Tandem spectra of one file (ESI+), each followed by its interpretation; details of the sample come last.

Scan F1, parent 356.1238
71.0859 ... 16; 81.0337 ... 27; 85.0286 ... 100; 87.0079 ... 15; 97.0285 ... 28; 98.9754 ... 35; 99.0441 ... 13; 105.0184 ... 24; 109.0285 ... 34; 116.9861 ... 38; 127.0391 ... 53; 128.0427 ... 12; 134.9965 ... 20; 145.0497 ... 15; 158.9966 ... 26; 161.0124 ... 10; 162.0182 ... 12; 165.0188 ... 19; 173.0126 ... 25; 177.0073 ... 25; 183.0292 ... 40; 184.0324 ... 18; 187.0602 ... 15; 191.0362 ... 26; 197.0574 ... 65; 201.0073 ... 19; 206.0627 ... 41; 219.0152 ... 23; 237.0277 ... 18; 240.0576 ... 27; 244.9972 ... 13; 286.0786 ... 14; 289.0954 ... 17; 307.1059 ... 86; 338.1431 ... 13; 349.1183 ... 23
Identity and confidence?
Low-mass fragments fit 127.0391 C6H7O3+, 109.0285 C6H5O2+, 105.0184 C3H5O4+, 99.0441 C5H7O2+, 97.0285 C5H5O2+, 87.0079 C3H3O3+, 85.0286 C4H5O2+, 81.0337 C5H5O+, 71.0859 C5H11+. No confident formula. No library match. Retention time: 9.4 min.

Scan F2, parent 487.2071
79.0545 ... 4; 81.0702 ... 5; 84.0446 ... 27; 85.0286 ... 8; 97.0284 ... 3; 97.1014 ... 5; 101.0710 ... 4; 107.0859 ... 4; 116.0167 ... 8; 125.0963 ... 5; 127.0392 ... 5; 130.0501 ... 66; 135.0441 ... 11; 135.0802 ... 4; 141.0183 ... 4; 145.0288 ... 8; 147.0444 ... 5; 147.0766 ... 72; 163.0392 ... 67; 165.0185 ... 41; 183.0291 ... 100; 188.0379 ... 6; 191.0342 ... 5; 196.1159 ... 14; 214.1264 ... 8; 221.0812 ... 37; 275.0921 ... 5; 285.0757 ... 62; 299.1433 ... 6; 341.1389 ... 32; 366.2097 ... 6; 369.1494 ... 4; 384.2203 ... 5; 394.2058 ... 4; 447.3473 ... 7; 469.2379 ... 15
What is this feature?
Low-mass fragments fit 147.0766 C5H11N2O3+, 130.0501 C5H8NO3+, 125.0963 C8H13O+, 85.0286 C4H5O2+, 84.0446 C4H6NO+. Often a marker: 84.0446 (glutamate or glutamine fragment); isomers are possible. No confident formula. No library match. Retention time: 9.4 min.

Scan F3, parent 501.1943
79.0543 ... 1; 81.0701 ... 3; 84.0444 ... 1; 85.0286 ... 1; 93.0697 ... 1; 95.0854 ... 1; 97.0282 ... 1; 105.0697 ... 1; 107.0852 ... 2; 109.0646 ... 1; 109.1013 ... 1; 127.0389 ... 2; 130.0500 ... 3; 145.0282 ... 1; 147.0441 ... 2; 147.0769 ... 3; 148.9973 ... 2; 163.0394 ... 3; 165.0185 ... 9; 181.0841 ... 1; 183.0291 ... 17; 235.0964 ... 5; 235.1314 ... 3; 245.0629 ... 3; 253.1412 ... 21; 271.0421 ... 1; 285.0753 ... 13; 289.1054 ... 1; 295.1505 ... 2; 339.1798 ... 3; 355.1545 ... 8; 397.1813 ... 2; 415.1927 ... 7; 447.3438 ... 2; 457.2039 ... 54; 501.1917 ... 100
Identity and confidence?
Precursor loses CO2 to 457.2039, C3H2O3 to 415.1927. Low-mass fragments fit 147.0769 C5H11N2O3+, 130.0500 C5H8NO3+. No confident formula. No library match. Retention time: 9.5 min.

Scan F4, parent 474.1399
81.0701 ... 2; 84.0446 ... 3; 85.0286 ... 2; 93.0701 ... 2; 95.0856 ... 4 <C7H11+>; 97.0284 ... 2; 97.0649 ... 2; 107.0857 ... 2; 109.0287 ... 2; 109.1013 ... 2; 111.0442 ... 5 <C6H7O2+>; 123.0810 ... 2; 130.0500 ... 3; 137.0234 ... 9 <C7H5O3+>; 148.0606 ... 5 <C5H10NO4+>; 149.0961 ... 1; 161.0236 ... 4; 165.0184 ... 2; 165.0913 ... 2; 173.1328 ... 2; 179.0342 ... 15 <C9H7O4+>; 183.0292 ... 7 <C8H7O5+>; 195.0111 ... 1; 197.0084 ... 5 <C8H5O6+>; 197.0454 ... 3; 207.0292 ... 100 <C10H7O5+>; 207.0654 ... 7 <C11H11O4+>; 207.1386 ... 2; 225.0398 ... 31 <C10H9O6+>; 233.0815 ... 2; 285.0759 ... 5 <C16H13O5+>; 293.2107 ... 2; 299.0898 ... 3; 327.0866 ... 28 <C18H15O6+>; 327.1221 ... 2; 447.3461 ... 3
Annotation?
Best ion formula, uncertain: C23H24NO10+. Retention time: 9.5 min.

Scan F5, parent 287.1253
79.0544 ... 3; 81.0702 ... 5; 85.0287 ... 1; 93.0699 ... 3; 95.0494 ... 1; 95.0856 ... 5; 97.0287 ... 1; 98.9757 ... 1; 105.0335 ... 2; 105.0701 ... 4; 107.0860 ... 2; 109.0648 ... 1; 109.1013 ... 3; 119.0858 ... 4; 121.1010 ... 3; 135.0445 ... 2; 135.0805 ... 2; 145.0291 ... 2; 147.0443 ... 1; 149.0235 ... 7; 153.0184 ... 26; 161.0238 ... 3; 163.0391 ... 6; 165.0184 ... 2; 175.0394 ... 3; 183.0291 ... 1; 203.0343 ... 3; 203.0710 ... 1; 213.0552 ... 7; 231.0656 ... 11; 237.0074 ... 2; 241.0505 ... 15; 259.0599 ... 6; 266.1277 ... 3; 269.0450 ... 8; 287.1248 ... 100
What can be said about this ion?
Probably not a sample metabolite as such: calcium adduct ion, CaC9H24N2O4Na+. Retention time: 9.5 min.

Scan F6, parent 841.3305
108.0809 ... 4; 120.0809 ... 7 <C8H10N+>; 122.0602 ... 25 <C7H8NO+>; 135.0442 ... 8 <C8H7O2+>; 136.0759 ... 8 <C8H10NO+>; 145.0287 ... 9 <C9H5O2+>; 148.0759 ... 16 <C9H10NO+>; 152.0708 ... 6 <C8H10NO2+>; 163.0393 ... 100 <C9H7O3+>; 164.0709 ... 4 <C9H10NO2+>; 166.0866 ... 15 <C9H12NO2+>; 204.0657 ... 6 <C11H10NO3+>; 251.1183 ... 5 <C16H15N2O+>; 263.1176 ... 5 <C17H15N2O+>; 265.1339 ... 4 <C17H17N2O+>; 279.1128 ... 10 <C17H15N2O2+>; 281.1283 ... 7 <C17H17N2O2+>; 285.1233 ... 5 <C16H17N2O3+>; 291.1130 ... 7 <C18H15N2O2+>; 293.1278 ... 7 <C18H17N2O2+>; 297.1229 ... 15 <C17H17N2O3+>; 299.1387 ... 9 <C17H19N2O3+>; 309.1227 ... 9 <C18H17N2O3+>; 311.1388 ... 7 <C18H19N2O3+>; 319.1082 ... 5 <C19H15N2O3+>; 325.1199 ... 11 <C18H17N2O4+>; 337.1186 ... 31 <C19H17N2O4+>; 339.1348 ... 4; 357.1454 ... 5 <C19H21N2O5+>; 472.1878 ... 8 <C27H26N3O5+>; 477.1665 ... 4; 490.1971 ... 7 <C27H28N3O6+>; 626.2505 ... 16 <C35H36N3O8+>; 652.2306 ... 23 <C36H34N3O9+>; 684.2563 ... 9 <C37H38N3O10+>; 809.3030 ... 4
Annotation?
Best ion formula, uncertain: C44H49N4O13+. Retention time: 9.6 min.

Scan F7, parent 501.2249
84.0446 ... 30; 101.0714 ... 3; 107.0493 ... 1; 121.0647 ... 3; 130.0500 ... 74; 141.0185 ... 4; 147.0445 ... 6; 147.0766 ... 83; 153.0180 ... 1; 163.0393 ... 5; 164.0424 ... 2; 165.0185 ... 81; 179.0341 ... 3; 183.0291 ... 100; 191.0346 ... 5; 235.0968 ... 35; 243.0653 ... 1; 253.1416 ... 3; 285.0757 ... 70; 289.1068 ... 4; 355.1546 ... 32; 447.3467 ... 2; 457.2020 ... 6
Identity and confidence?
Low-mass fragments fit 147.0766 C5H11N2O3+, 130.0500 C5H8NO3+, 84.0446 C4H6NO+. Often a marker: 84.0446 (glutamate or glutamine fragment); isomers are possible. Candidate ion formulas, none certain: C21H38N2NaO8S+ 0.14; C26H33N2O8+ 0.11. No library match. Retention time: 9.6 min.

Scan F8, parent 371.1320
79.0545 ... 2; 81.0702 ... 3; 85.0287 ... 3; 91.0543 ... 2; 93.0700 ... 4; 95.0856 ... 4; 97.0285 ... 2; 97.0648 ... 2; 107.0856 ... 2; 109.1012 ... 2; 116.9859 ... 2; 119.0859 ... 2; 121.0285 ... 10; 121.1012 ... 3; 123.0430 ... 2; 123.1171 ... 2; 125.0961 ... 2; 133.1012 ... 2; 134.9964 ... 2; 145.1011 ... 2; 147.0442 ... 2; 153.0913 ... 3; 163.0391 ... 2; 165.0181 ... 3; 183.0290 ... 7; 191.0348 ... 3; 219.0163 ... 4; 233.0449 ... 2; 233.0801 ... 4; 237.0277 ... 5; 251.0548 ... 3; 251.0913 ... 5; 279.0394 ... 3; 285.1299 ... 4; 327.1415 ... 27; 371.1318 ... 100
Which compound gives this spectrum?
Precursor loses CO2 to 327.1415. Low-mass fragments fit 145.1011 C11H13+, 133.1012 C10H13+, 123.1171 C9H15+, 121.1012 C9H13+, 119.0859 C9H11+, 109.1012 C8H13+, 107.0856 C8H11+, 97.0648 C6H9O+, 97.0285 C5H5O2+, 95.0856 C7H11+, 93.0700 C7H9+, 91.0543 C7H7+, 85.0287 C4H5O2+, 81.0702 C6H9+, 79.0545 C6H7+. Candidate ion formulas, none certain: C15H24NaO9+ 0.28. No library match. Retention time: 9.6 min.

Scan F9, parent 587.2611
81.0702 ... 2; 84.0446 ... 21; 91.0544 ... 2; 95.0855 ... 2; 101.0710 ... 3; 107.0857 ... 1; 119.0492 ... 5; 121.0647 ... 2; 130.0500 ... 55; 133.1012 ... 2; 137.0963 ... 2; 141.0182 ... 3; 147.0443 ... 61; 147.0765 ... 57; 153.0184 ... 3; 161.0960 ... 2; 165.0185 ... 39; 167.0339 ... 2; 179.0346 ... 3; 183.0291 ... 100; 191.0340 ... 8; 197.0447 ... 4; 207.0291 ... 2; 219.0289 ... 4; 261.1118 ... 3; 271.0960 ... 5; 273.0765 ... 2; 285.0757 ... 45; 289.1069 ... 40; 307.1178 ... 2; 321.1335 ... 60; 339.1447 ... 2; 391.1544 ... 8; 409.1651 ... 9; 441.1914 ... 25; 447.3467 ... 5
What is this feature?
Low-mass fragments fit 147.0765 C5H11N2O3+, 130.0500 C5H8NO3+, 84.0446 C4H6NO+. Often a marker: 84.0446 (glutamate or glutamine fragment); isomers are possible. Candidate ion formulas, none certain: C30H39N2O10+ 0.26. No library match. Retention time: 9.6 min.

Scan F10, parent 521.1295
79.0545 ... 1; 81.0339 ... 2; 81.0701 ... 3; 85.0286 ... 4; 87.0079 ... 1; 93.0699 ... 1; 95.0493 ... 1; 95.0856 ... 1; 97.0283 ... 2; 99.0442 ... 1; 105.0183 ... 1; 107.0492 ... 2; 107.0856 ... 1; 109.0288 ... 2; 119.0495 ... 2; 121.0650 ... 2; 121.1011 ... 1; 123.0439 ... 1; 127.0391 ... 3; 145.0497 ... 2; 147.0443 ... 14 <C9H7O2+>; 153.0185 ... 45 <C7H5O4+>; 159.0289 ... 2; 163.0390 ... 2; 171.0291 ... 48 <C7H7O5+>; 179.0340 ... 4 <C9H7O4+>; 195.0291 ... 2; 273.0759 ... 100 <C15H13O5+>; 447.3489 ... 4
Annotation?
[M+H]+ of C24H24O13; a weak lead is O=C(O)CC(=O)OCC1OC(Oc2cc(O)c3c(c2)OC(c2ccc(O)cc2)CC3=O)C(O)C(O)C1O or something close to it. Class: Flavonoids. Retention time: 9.6 min.
Chance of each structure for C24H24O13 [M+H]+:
- O=C(O)CC(=O)OCC1OC(Oc2cc(O)c3c(c2)OC(c2ccc(O)cc2)CC3=O)C(O)C(O)C1O, p=29%
- O=C(O)CC(=O)OCC1OC(Oc2ccc(C3CC(=O)c4c(O)cc(O)cc4O3)cc2)C(O)C(O)C1O (in silico), p=4%
- other, p=67%

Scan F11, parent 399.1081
79.0546 ... 1; 81.0337 ... 1; 81.0702 ... 3; 91.0543 ... 1; 93.0699 ... 2; 95.0856 ... 2; 97.0648 ... 1; 99.0443 ... 1; 101.0599 ... 1; 105.0701 ... 1; 107.0493 ... 2; 107.0859 ... 1; 109.1012 ... 2; 119.0494 ... 2; 121.0649 ... 3; 123.0430 ... 1; 123.1171 ... 1; 127.0392 ... 32 <C6H7O3+>; 133.1014 ... 1; 141.0184 ... 4 <C6H5O4+>; 147.0443 ... 16 <C9H7O2+>; 153.0185 ... 31 <C7H5O4+>; 165.0185 ... 40 <C8H5O4+>; 171.0293 ... 2; 179.0344 ... 3; 183.0291 ... 100 <C8H7O5+>; 191.0343 ... 6 <C10H7O4+>; 205.0134 ... 3; 261.0397 ... 3; 273.0758 ... 47 <C15H13O5+>; 279.0500 ... 17 <C13H11O7+>; 285.0757 ... 66 <C16H13O5+>
Identity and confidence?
Ion C21H19O8+, likely [M+H]+ of C21H18O8; structure open. Retention time: 9.7 min.

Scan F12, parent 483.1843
81.0700 ... 3 <C6H9+>; 85.0286 ... 1; 91.0544 ... 2; 93.0700 ... 2; 95.0856 ... 2; 97.0650 ... 1; 105.0699 ... 1; 107.0856 ... 2; 109.1011 ... 1; 119.0495 ... 3 <C8H7O+>; 123.0419 ... 2; 133.1012 ... 1; 145.0287 ... 1; 147.0443 ... 20 <C9H7O2+>; 148.0478 ... 2; 148.9978 ... 9; 163.0392 ... 10 <C9H7O3+>; 181.0838 ... 1; 183.0296 ... 4 <C8H7O5+>; 235.1310 ... 15 <C12H20NaO3+>; 263.1243 ... 3; 271.0420 ... 1; 277.0002 ... 2; 277.1409 ... 2; 303.0852 ... 1; 335.2576 ... 3; 345.1694 ... 1; 379.1744 ... 3; 397.1841 ... 23 <C18H30NaO8+ (loss of C3H2O3)>; 421.1826 ... 2; 439.1946 ... 68 <C20H32NaO9+ (loss of CO2)>; 447.3480 ... 2; 483.1840 ... 100 <C21H32NaO11+ precursor>
Annotation?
Ion C21H32NaO11+, likely [M+Na]+ of C21H32O11; structure open. Retention time: 9.8 min.

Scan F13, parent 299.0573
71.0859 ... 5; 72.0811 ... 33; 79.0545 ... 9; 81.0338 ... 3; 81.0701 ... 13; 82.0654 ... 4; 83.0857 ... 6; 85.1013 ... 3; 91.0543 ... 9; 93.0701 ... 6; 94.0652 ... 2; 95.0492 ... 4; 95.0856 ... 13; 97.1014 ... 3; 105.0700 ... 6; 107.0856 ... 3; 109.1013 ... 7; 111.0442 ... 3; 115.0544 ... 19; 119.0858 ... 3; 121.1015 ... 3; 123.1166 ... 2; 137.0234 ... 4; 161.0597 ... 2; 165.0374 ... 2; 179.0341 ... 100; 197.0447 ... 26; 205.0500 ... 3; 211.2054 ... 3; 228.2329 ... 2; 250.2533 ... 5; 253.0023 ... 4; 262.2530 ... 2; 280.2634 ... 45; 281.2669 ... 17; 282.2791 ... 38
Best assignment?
Low-mass fragments fit 115.0544 C9H7+, 109.1013 C8H13+, 105.0700 C8H9+, 95.0856 C7H11+, 93.0701 C7H9+, 91.0543 C7H7+, 83.0857 C6H11+, 81.0701 C6H9+, 79.0545 C6H7+, 72.0811 C4H10N+. No confident formula. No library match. Retention time: 9.8 min.

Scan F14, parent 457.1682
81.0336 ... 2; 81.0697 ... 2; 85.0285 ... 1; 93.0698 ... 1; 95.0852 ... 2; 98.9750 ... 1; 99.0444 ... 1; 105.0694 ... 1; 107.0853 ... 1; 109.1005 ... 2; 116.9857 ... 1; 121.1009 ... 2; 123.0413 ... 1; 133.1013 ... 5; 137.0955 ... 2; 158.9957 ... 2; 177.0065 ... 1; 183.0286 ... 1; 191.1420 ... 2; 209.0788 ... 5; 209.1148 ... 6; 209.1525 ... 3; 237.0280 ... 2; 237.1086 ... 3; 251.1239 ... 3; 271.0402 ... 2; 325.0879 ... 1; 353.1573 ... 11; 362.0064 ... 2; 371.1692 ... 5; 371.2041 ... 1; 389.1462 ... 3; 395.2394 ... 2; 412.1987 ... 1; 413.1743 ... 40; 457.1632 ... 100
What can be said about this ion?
Precursor loses C3H2O3 to 371.1692. Low-mass fragments fit 133.1013 C10H13+, 121.1009 C9H13+, 81.0697 C6H9+. No confident formula. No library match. Retention time: 9.8 min.

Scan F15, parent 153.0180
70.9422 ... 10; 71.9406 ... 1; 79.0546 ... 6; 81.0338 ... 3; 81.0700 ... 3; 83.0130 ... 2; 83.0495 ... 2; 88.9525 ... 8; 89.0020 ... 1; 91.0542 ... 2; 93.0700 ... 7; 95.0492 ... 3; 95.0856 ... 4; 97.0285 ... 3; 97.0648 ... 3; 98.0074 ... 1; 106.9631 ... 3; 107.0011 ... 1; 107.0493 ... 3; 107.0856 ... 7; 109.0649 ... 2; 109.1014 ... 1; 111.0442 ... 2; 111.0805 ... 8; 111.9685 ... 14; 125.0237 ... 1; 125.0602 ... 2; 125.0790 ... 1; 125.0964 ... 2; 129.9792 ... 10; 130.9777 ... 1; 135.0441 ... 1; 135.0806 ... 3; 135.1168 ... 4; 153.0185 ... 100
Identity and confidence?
Best ion formula, uncertain: C7H5O4+. May be an in-source fragment. Retention time: 9.9 min.

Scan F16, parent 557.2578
81.0700 ... 1; 147.0441 ... 4 <C9H7O2+>; 163.0394 ... 2; 183.0288 ... 1; 309.1710 ... 1; 309.2034 ... 11 <C16H30NaO4+>; 351.2179 ... 1; 453.2472 ... 2; 471.2568 ... 18 <C22H40NaO9+ (loss of C3H2O3)>; 495.2581 ... 1; 513.2678 ... 51 <C24H42NaO10+ (loss of CO2)>; 557.2576 ... 100 <C25H42NaO12+ precursor>
Identity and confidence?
Ion C25H42NaO12+, likely [M+Na]+ of C25H42O12; structure open. Retention time: 9.9 min.

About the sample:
Sample origin: Solanum lycopersicum
Acquired on: Q Exactive
Method: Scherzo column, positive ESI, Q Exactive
Extract: methanol-water (1:1)
Material: Core
Title: Tomato Endophyte Positive Mode
